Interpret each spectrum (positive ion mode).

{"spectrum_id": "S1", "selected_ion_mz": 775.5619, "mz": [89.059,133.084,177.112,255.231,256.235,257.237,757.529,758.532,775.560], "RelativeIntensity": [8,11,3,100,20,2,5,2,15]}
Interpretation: Tentative composition C39H81O14+. What was isolated is the M+2 isotope of that ion. tR 409 s.

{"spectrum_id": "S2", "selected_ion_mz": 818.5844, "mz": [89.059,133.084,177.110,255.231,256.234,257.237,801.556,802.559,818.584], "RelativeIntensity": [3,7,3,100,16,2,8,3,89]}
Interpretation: [M+NH4]+ of C40H80O15; probably CCCCCCCCCCCCCC(=O)OCCOCCOCCOCCOCCOCCOCCOCCOCCOCCOCCOCCOCCO or a near isomer. Class: Fatty Acyls. tR 410 s.
Structure candidates for C40H80O15 [M+NH4]+, most likely first: CCCCCCCCCCCCCC(=O)OCCOCCOCCOCCOCCOCCOCCOCCOCCOCCOCCOCCOCCO: 78%; other: 22%
Peak assignments: 818.584 = C40H84NO15+ precursor; 801.556 = C40H81O15+ (loss of NH3); 255.231 = C16H31O2+

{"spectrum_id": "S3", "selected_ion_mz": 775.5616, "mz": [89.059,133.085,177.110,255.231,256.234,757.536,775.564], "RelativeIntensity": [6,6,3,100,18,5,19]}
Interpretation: Tentative composition C39H81O14+. What was isolated is the M+2 isotope of that ion. tR 410 s.

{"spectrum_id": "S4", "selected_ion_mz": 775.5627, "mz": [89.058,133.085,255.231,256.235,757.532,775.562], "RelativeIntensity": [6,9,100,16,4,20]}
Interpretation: Tentative composition C39H81O14+. What was isolated is the M+2 isotope of that ion. tR 412 s.

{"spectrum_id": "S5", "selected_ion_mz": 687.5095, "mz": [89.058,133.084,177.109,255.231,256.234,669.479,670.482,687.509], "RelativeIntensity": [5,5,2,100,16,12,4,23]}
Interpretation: Tentative composition C35H73O12+. Class: Organooxygen compounds. What was isolated is the M+2 isotope of that ion. tR 412 s.

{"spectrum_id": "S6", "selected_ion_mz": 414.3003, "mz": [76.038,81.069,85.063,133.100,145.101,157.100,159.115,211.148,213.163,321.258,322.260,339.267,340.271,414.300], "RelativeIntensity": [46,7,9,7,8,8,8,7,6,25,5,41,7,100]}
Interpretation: Composition C26H40NO3+; not identified further. Class: Steroids and steroid derivatives. tR 413 s.
Structure candidates, most likely first: CC(CCC(=O)NCC(=O)O)C1CCC2C3CC=C4CC(O)CCC4(C)C3CCC12C as [M+H-H2O]+: 17%; Glycohyodeoxycholic acid, CC(CCC(=O)NCC(=O)O)C1CCC2C3CC(O)C4CC(O)CCC4(C)C3CCC12C as [M+H-2H2O]+: 9%; Glycoursodeoxycholic acid, CC(CCC(=O)NCC(=O)O)C1CCC2C3C(O)CC4CC(O)CCC4(C)C3CCC12C as [M+H-2H2O]+: 6%; glycodeoxycholic acid, CC(CCC(=O)NCC(=O)O)C1CCC2C3CCC4CC(O)CCC4(C)C3CC(O)C12C as [M+H-2H2O]+: 4%; other: 64%
Peak assignments: 414.300 = C26H40NO3+ precursor; 339.267 = C24H35O+ (loss of C2H5NO2); 321.258 = C24H33+ (loss of C2H7NO3); 213.163 = C16H21+; 211.148 = C16H19+; 157.100 = C12H13+; 145.101 = C11H13+; 81.069 = C6H9+

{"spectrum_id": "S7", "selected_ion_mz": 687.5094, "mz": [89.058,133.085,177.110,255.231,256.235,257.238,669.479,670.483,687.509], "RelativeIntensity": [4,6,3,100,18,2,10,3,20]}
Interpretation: Tentative composition C35H73O12+. Class: Organooxygen compounds. What was isolated is the M+2 isotope of that ion. tR 413 s.

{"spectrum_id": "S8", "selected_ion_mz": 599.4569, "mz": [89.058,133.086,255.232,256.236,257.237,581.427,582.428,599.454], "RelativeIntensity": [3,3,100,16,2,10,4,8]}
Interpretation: Tentative composition C31H65O10+. What was isolated is the M+2 isotope of that ion. tR 413 s.

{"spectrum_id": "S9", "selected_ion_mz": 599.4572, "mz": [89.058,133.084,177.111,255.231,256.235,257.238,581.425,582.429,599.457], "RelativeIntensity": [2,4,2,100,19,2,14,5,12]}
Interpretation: Tentative composition C31H65O10+. What was isolated is the M+2 isotope of that ion. tR 414 s.

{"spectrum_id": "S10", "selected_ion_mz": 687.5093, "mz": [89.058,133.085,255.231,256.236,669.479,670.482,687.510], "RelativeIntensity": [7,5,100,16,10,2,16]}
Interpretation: Ion C35H73O12+, likely [M+H]+ of C35H72O12; structure open. What was isolated is the M+2 isotope of that ion. tR 414 s.

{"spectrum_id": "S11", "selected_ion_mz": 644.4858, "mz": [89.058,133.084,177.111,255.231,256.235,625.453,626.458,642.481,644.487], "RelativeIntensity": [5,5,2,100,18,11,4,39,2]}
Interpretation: Tentative composition C34H71KNO7+. Another ion of the same compound would help confirm this. tR 414 s.
Peak assignments: 255.231 = C16H31O2+

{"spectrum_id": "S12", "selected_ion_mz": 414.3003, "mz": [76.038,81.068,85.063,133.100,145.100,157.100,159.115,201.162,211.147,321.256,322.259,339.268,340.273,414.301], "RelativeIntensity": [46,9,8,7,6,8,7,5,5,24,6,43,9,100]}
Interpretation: Composition C26H40NO3+; not identified further. Class: Steroids and steroid derivatives. tR 415 s.
Structure candidates, most likely first: CC(CCC(=O)NCC(=O)O)C1CCC2C3CC=C4CC(O)CCC4(C)C3CCC12C as [M+H-H2O]+: 17%; Glycohyodeoxycholic acid, CC(CCC(=O)NCC(=O)O)C1CCC2C3CC(O)C4CC(O)CCC4(C)C3CCC12C as [M+H-2H2O]+: 9%; Glycoursodeoxycholic acid, CC(CCC(=O)NCC(=O)O)C1CCC2C3C(O)CC4CC(O)CCC4(C)C3CCC12C as [M+H-2H2O]+: 6%; glycodeoxycholic acid, CC(CCC(=O)NCC(=O)O)C1CCC2C3CCC4CC(O)CCC4(C)C3CC(O)C12C as [M+H-2H2O]+: 4%; other: 64%
Peak assignments: 414.301 = C26H40NO3+ precursor; 339.268 = C24H35O+ (loss of C2H5NO2); 321.256 = C24H33+ (loss of C2H7NO3); 211.147 = C16H19+; 201.162 = C15H21+; 157.100 = C12H13+; 145.100 = C11H13+

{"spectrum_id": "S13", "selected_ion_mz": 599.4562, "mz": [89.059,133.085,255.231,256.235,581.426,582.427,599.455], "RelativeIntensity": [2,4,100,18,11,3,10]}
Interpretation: Tentative composition C31H65O10+. What was isolated is the M+2 isotope of that ion. tR 415 s.

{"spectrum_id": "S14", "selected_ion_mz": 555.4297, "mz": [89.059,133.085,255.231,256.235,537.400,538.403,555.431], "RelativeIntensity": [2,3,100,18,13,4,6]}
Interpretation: Tentative composition C29H61O9+. What was isolated is the M+2 isotope of that ion. tR 415 s.

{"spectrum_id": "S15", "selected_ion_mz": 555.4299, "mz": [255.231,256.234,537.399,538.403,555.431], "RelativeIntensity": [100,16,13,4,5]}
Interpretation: Tentative composition C29H61O9+. What was isolated is the M+2 isotope of that ion. tR 416 s.

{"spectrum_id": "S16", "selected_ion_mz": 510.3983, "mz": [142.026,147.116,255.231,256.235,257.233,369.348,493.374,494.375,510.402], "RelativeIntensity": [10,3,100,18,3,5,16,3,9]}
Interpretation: [M+NH4]+ of C26H52O8; a weak lead is CCCCCCCCCCCCCC(=O)OCCOCCOCCOCCOCCOCCO or something close to it. Class: Fatty Acyls. tR 416 s.
Structure candidates for C26H52O8 [M+NH4]+, most likely first: CCCCCCCCCCCCCC(=O)OCCOCCOCCOCCOCCOCCO: 60%; other: 40%
Peak assignments: 510.402 = C26H56NO8+ precursor; 493.374 = C26H53O8+ (loss of NH3); 255.231 = C16H31O2+

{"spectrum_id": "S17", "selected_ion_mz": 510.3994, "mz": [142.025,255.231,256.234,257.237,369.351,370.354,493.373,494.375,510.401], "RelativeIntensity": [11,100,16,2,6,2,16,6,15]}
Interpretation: [M+NH4]+ of C26H52O8; a weak lead is CCCCCCCCCCCCCC(=O)OCCOCCOCCOCCOCCOCCO or something close to it. Class: Fatty Acyls. tR 416 s.
Structure candidates for C26H52O8 [M+NH4]+, most likely first: CCCCCCCCCCCCCC(=O)OCCOCCOCCOCCOCCOCCO: 60%; other: 40%
Peak assignments: 510.401 = C26H56NO8+ precursor; 493.373 = C26H53O8+ (loss of NH3); 255.231 = C16H31O2+; 142.025 = C6H6O4+•

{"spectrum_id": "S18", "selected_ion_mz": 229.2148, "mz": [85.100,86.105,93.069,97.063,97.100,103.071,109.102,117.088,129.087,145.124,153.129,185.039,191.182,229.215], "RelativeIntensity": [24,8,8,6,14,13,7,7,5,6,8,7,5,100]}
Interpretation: Tentative composition C14H29O2+. This scan alone may not settle the call. tR 417 s.

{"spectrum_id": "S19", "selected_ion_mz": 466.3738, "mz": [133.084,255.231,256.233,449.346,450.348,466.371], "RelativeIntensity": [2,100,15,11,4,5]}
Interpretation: [M+NH4]+ of C24H48O7; a weak lead is CCCCCCCCCCCCCC(=O)OCCOCCOCCOCCOCCO or something close to it. Class: Fatty Acyls. tR 417 s.
Structure candidates for C24H48O7 [M+NH4]+, most likely first: CCCCCCCCCCCCCC(=O)OCCOCCOCCOCCOCCO: 67%; other: 33%
Peak assignments: 466.371 = C24H52NO7+ precursor; 449.346 = C24H49O7+ (loss of NH3); 255.231 = C16H31O2+

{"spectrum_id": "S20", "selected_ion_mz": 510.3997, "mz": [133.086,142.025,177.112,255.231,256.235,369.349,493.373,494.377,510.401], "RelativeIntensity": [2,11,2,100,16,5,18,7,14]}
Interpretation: [M+NH4]+ of C26H52O8; a weak lead is CCCCCCCCCCCCCC(=O)OCCOCCOCCOCCOCCOCCO or something close to it. Class: Fatty Acyls. tR 417 s.
Structure candidates for C26H52O8 [M+NH4]+, most likely first: CCCCCCCCCCCCCC(=O)OCCOCCOCCOCCOCCOCCO: 60%; other: 40%
Peak assignments: 510.401 = C26H56NO8+ precursor; 493.373 = C26H53O8+ (loss of NH3); 255.231 = C16H31O2+; 142.025 = C6H6O4+•

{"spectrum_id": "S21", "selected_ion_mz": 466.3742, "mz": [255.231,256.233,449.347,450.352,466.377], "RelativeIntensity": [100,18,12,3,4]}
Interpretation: [M+NH4]+ of C24H48O7; a weak lead is CCCCCCCCCCCCCC(=O)OCCOCCOCCOCCOCCO or something close to it. Class: Fatty Acyls. tR 418 s.
Structure candidates for C24H48O7 [M+NH4]+, most likely first: CCCCCCCCCCCCCC(=O)OCCOCCOCCOCCOCCO: 67%; other: 33%
Peak assignments: 466.377 = C24H52NO7+ precursor; 449.347 = C24H49O7+ (loss of NH3); 255.231 = C16H31O2+

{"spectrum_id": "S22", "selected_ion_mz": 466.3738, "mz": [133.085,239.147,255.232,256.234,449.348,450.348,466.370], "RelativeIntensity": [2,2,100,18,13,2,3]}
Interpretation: [M+NH4]+ of C24H48O7; a weak lead is CCCCCCCCCCCCCC(=O)OCCOCCOCCOCCOCCO or something close to it. Class: Fatty Acyls. tR 419 s.
Structure candidates for C24H48O7 [M+NH4]+, most likely first: CCCCCCCCCCCCCC(=O)OCCOCCOCCOCCOCCO: 67%; other: 33%
Peak assignments: 466.370 = C24H52NO7+ precursor; 449.348 = C24H49O7+ (loss of NH3); 255.232 = C16H31O2+

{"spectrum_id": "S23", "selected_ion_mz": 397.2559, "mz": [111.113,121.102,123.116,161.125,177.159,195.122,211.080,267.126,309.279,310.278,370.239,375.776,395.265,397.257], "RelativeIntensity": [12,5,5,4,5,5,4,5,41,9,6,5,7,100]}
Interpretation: Tentative composition C20H38NaO6+. Another ion of the same compound would help confirm this. tR 429 s.

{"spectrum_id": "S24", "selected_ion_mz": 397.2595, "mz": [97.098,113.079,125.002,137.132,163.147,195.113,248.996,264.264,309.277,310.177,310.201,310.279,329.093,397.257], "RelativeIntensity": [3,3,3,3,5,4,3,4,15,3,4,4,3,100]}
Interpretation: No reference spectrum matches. Formula: undetermined. Small ions: 163.147 C12H19+, 137.132 C10H17+. tR 432 s.

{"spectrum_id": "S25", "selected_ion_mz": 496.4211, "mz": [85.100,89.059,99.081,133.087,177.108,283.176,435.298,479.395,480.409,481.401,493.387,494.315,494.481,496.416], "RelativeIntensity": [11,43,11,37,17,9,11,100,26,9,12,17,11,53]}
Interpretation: Ion C26H58NO7+, likely [M+NH4]+ of C26H54O7; structure open. tR 437 s.
Structure candidates for C26H54O7 [M+NH4]+, most likely first: 3,6,9,12,15,18-Hexaoxadotriacontan-1-ol, CCCCCCCCCCCCCCOCCOCCOCCOCCOCCOCCO: 38%; other: 62%
Peak assignments: 496.416 = C26H58NO7+ precursor; 479.395 = C26H55O7+ (loss of NH3); 283.176 = C12H27O7+; 99.081 = C6H11O+

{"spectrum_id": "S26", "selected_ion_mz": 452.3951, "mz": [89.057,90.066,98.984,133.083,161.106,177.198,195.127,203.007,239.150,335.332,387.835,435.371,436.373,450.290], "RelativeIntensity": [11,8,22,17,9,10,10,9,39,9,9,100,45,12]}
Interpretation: Composition C24H54NO6+; not identified further. This scan alone may not settle the call. tR 438 s.

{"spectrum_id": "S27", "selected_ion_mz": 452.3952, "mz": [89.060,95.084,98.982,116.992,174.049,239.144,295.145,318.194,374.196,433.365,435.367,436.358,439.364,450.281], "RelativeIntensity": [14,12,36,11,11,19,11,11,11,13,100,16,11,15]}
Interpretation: Composition C24H54NO6+; not identified further. This scan alone may not settle the call. Some main peaks are unassigned, so the spectrum may be mixed. tR 439 s.

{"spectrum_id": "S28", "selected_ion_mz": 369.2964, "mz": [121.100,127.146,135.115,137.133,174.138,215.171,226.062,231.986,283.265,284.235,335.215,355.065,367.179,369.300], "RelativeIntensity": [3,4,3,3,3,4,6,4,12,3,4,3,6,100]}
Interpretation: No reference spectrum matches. Formula: undetermined. Small ions: 137.133 C10H17+, 121.100 C9H13+. tR 441 s.

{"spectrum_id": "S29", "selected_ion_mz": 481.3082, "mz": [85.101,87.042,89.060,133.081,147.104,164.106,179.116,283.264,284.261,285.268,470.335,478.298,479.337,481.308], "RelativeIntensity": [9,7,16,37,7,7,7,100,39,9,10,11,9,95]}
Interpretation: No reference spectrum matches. Formula: undetermined. Small ions: 89.060 C4H9O2+, 85.101 C6H13+. tR 442 s.

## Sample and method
Source: Homo sapiens
MS platform: maXis impact HD
Extract: 90% ethanol-water
Method: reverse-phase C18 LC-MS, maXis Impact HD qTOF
Material: stool (fecal swab)
Data set: American Gut Phase 1 - Metabolomics
